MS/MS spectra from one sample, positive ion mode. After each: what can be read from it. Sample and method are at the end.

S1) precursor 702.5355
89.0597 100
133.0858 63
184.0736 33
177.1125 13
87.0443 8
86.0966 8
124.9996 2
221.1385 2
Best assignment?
Small ions: 133.0858 C6H13O3+, 89.0597 C4H9O2+, 87.0443 C4H7O2+, 86.0966 C5H12N+. Commonly read as 133.0858 (polyethylene glycol unit), 89.0597 (polyethylene glycol unit), though other structures fit. Retention 437 s.

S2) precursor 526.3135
341.3052 100 C21H41O3+ (loss of C3H8NO6P)
88.0393 49 C3H6NO2+
155.0102 35 C3H8O5P+
106.0499 34 C3H8NO3+
184.0731 18 C5H15NO4P+
57.0704 16 C4H9+
85.1012 16 C6H13+
71.0858 16 C5H11+
104.1068 12 C5H14NO+
342.3089 8
60.0447 8 C2H6NO+
95.0856 8 C7H11+
421.2720 8 C21H42O6P+ (loss of C3H7NO3)
443.7867 4
173.0213 4 C3H10O6P+
507.1225 4
175.2056 4
69.0704 4
97.1009 4
89.0597 3
83.0858 3
81.0702 3
What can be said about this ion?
A weak lead: LPS 18:0, C24H48NO9P, [M+H]+. Confidence 0.91. Retention 434 s.

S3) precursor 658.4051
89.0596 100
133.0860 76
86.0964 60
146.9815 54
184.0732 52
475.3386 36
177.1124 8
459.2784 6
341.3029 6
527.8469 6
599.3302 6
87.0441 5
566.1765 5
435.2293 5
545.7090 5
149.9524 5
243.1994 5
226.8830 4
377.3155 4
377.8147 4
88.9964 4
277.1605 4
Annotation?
Small ions: 133.0860 C6H13O3+, 89.0596 C4H9O2+, 87.0441 C4H7O2+, 86.0964 C5H12N+. Commonly read as 133.0860 (polyethylene glycol unit), 89.0596 (polyethylene glycol unit), though other structures fit. Retention 436 s.

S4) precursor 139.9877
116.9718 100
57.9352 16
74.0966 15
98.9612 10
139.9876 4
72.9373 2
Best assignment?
Reads as inorganic or metal-containing ion. This scan alone may not settle the call. Confidence 0.78. Retention 437 s.

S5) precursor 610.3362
184.0732 100 C5H15NO4P+
425.3256 23 C25H45O5+ (loss of C3H8NO6P)
185.0770 22
85.0285 16 C4H5O2+
86.0965 14 C5H12N+
186.0772 6
124.9997 5 C2H6O4P+
57.0703 5 C4H9+
71.0858 5 C5H11+
95.0855 5 C7H11+
426.3310 4
87.0998 3
60.0812 3
159.0651 3
85.1015 3
What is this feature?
A weak lead: PS 22:1;O, C28H52NO11P, [M+H]+. Confidence 0.70. Retention 433 s.

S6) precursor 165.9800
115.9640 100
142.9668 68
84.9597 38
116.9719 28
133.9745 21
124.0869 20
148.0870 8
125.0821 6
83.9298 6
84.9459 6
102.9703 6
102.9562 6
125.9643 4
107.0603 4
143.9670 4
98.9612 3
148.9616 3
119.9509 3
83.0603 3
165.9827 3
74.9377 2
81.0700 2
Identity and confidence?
Reads as inorganic or metal-containing ion. Confidence 0.80. Retention 437 s.

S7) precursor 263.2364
263.2365 100 C18H31O+ precursor
81.0700 81 C6H9+ (loss of C12H22O)
95.0854 64 C7H11+ (loss of C11H20O)
67.0546 53 C5H7+ (loss of C13H24O)
245.2267 50 C18H29+ (loss of H2O)
109.1010 44 C8H13+ (loss of C10H18O)
121.1012 29 C9H13+ (loss of C9H18O)
123.1165 25 C9H15+ (loss of C9H16O)
163.1477 14 C12H19+ (loss of C6H12O)
151.1481 12 C11H19+ (loss of C7H12O)
133.1012 11 C10H13+ (loss of C8H18O)
147.1163 10 C11H15+ (loss of C7H16O)
83.0857 10 C6H11+ (loss of C12H20O)
107.0853 10 C8H11+ (loss of C10H20O)
175.1480 9 C13H19+ (loss of C5H12O)
57.0702 9 C4H9+
69.0701 9 C5H9+ (loss of C13H22O)
93.0695 8 C7H9+ (loss of C11H22O)
165.1643 8 C12H21+ (loss of C6H10O)
111.0806 7 C7H11O+ (loss of C11H20)
258.8831 7
74.9707 7
Which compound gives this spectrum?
Composition C18H31O+; not identified further. Class: Fatty Acyls. Confidence 1.00. Retention 440 s.

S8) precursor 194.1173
194.1173 100 C11H16NO2+ precursor
135.0439 58 C8H7O2+ (loss of C3H9N)
58.0656 17 C3H8N+ (loss of C8H8O2)
112.9665 4
71.9520 4
107.0488 4 C7H7O+ (loss of C4H9NO)
111.9681 3
136.0475 2
112.9782 1
Best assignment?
Tentatively (4-carboxyphenyl)methyl-trimethylazanium, C[N+](C)(C)Cc1ccc(C(=O)O)cc1 (C11H16NO2, [M]+). Confidence 0.57. Retention 433 s.
Chance of each structure for C11H16NO2 [M]+: (4-carboxyphenyl)methyl-trimethylazanium, C[N+](C)(C)Cc1ccc(C(=O)O)cc1 (0.57); (3-carboxyphenyl)methyl-trimethylazanium, C[N+](C)(C)Cc1cccc(C(=O)O)c1 (0.06); other (0.37)

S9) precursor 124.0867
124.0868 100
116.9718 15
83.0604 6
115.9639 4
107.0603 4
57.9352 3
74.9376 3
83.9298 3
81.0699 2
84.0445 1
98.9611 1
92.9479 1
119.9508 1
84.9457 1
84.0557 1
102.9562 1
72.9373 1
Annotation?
Composition C6H10N3+; not identified further. Retention 446 s.

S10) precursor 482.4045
89.0597 100
133.0858 59
283.1746 39 C12H27O7+ (loss of C13H29N)
177.1120 17
195.1222 4
284.1776 2
239.1487 2
90.0632 2
71.0857 2
Identity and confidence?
C25H56NO7+; most likely C25H52O7 as [M+NH4]+. No structure assigned. Class: Organooxygen compounds. Confidence 0.89. Retention 442 s.
Chance of each structure for C25H52O7 [M+NH4]+: CCCCCCCCCCCCCOCCOCCOCCOCCOCCOCCO (0.27); CCCCCCCCCCCC(C)OCCOCCOCCOCCOCCOCCO (in silico) (0.08); other (0.65)

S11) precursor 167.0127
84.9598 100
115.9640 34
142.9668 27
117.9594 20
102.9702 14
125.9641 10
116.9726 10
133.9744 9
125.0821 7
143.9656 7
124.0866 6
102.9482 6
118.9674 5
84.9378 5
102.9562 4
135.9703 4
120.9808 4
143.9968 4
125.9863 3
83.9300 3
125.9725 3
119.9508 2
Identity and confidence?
Reads as inorganic or metal-containing ion. Confidence 0.80. Retention 435 s.

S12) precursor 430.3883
311.2936 100 C20H39O2+ (loss of C5H13NO2)
430.3885 23 C25H52NO4+ precursor
85.0284 11 C4H5O2+
312.2976 10
184.0727 9
57.0703 3
308.3802 3
250.2237 3
212.2025 2
158.8421 2
Annotation?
Tentative composition C25H52NO4+. Confidence 0.87. Retention 443 s.
Chance of each structure for C25H52NO4 [M]+: bis(2-hydroxyethyl)-methyl-(2-octadecanoyloxyethyl)azanium, CCCCCCCCCCCCCCCCCC(=O)OCC[N+](C)(CCO)CCO (0.45); other (0.55)

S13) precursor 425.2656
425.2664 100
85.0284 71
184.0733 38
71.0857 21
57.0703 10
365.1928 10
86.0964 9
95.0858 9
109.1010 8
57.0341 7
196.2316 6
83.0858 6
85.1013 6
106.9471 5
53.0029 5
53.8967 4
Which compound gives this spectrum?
Small ions: 109.1010 C8H13+, 95.0858 C7H11+, 86.0964 C5H12N+, 85.1013 C6H13+, 85.0284 C4H5O2+, 83.0858 C6H11+, 71.0857 C5H11+, 57.0703 C4H9+, 57.0341 C3H5O+. Retention 440 s.

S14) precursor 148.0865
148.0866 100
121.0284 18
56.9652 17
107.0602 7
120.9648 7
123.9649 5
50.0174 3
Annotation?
Tentative composition C8H10N3+. Retention 434 s.

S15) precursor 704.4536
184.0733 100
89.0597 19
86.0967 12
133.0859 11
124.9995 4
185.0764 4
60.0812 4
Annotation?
Small ions: 133.0859 C6H13O3+, 89.0597 C4H9O2+, 86.0967 C5H12N+. Commonly read as 89.0597 (polyethylene glycol unit), though other structures fit. Retention 436 s.

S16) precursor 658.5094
89.0597 100 C4H9O2+
133.0857 58 C6H13O3+
177.1121 21 C8H17O4+
459.2777 7 C20H43O11+ (loss of C13H29N)
87.0441 7 C4H7O2+
184.0730 5
221.1382 3
Identity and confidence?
C33H72NO11+; most likely C33H68O11 as [M+NH4]+. No structure assigned. Class: Organooxygen compounds. Confidence 0.78. Retention 438 s.
Chance of each structure for C33H68O11 [M+NH4]+: C13-Alcohol-10-ethoxylate, CCCCCCCCCCCCCOCCOCCOCCOCCOCCOCCOCCOCCOCCOCCO (0.23); CCCCCCCCCCCC(C)OCCOCCOCCOCCOCCOCCOCCOCCOCCOCCO (0.20); CC(C)CCCCCCCCCCOCCOCCOCCOCCOCCOCCOCCOCCOCCOCCO (0.05); other (0.52)

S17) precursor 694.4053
184.0733 100
86.0964 33 C5H12N+
146.9819 26 C2H5NaO4P+
511.3387 7
683.1586 5
125.0001 4
485.9187 4
371.7542 4
352.7010 4
60.0815 4 C3H10N+
Best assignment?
Tentative composition C35H62NNaO9P+. Confidence 0.62. Retention 435 s.

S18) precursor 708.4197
184.0734 100
86.0965 39 C5H12N+
525.3555 24
382.7812 5
409.8924 5
145.0642 4 C10H9O+
83.0048 4
53.0152 3
What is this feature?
Tentative composition C36H64NNaO9P+. This ion alone may not settle the call. Confidence 0.66. Retention 441 s.

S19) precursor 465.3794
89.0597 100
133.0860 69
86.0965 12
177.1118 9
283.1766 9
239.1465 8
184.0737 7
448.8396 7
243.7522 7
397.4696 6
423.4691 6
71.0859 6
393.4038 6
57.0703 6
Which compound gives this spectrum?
Small ions: 133.0860 C6H13O3+, 89.0597 C4H9O2+, 86.0965 C5H12N+, 71.0859 C5H11+, 57.0703 C4H9+. Commonly read as 133.0860 (polyethylene glycol unit), 89.0597 (polyethylene glycol unit), though other structures fit. Retention 444 s.

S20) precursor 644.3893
461.3234 100 C26H46NaO5+ (loss of C5H14NO4P)
146.9816 83 C2H5NaO4P+
86.0965 82 C5H12N+
81.0336 53 C5H5O+
503.3717 42 C29H52NaO5+ (loss of C2H8NO4P)
585.3154 38 C28H51NaO9P+ (loss of C3H9N)
184.0731 32
462.3275 17
71.0857 17 C5H11+
71.0495 17 C4H7O+
99.0439 16 C5H7O2+
135.0805 16 C9H11O+
95.0853 15 C7H11+
57.0703 14 C4H9+
439.3400 10
85.1012 10 C6H13+
644.3906 10 C31H60NNaO9P+ precursor
81.0701 10 C6H9+
67.0545 9 C5H7+
469.2664 8
163.0752 8 C10H11O2+
504.3744 8
Annotation?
Composition C31H60NNaO9P+; not identified further. Class: Glycerophospholipids. This scan alone may not settle the call. Confidence 0.94. Retention 436 s.

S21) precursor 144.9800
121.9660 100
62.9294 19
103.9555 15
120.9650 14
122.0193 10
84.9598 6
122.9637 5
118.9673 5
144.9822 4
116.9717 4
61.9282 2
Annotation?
Reads as inorganic or metal-containing ion. Confidence 0.80. Retention 447 s.

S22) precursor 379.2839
287.2362 100 C20H31O+ (loss of C3H8O3)
269.2270 65 C20H29+ (loss of C3H10O4)
379.2849 50 C23H39O4+ precursor
203.1794 37 C15H23+ (loss of C8H16O4)
119.0854 33 C9H11+
175.1482 32 C13H19+
185.1323 31 C14H17+ (loss of C9H22O4)
121.1012 29 C9H13+
67.0546 28 C5H7+
95.0854 28 C7H11+
189.1638 25 C14H21+ (loss of C9H18O4)
161.1327 25 C12H17+
81.0701 25 C6H9+
105.0699 23 C8H9+
133.1009 14 C10H13+
147.1163 13 C11H15+
131.0856 11 C10H11+
288.2383 11
91.0542 11 C7H7+
245.2259 10 C18H29+ (loss of C5H10O4)
79.0544 10 C6H7+
159.1167 10 C12H15+
What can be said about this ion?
C23H39O4+; most likely C23H38O4 as [M+H]+. No structure assigned. Class: Glycerolipids. Confidence 0.98. Retention 443 s.

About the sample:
Sample origin: Mus musculus
Instrument: Q Exactive
Preparation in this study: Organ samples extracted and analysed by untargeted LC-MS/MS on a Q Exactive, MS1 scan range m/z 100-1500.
Sample: sex: female
Dataset: ABX 3D Mouse Plates 22-28
Repository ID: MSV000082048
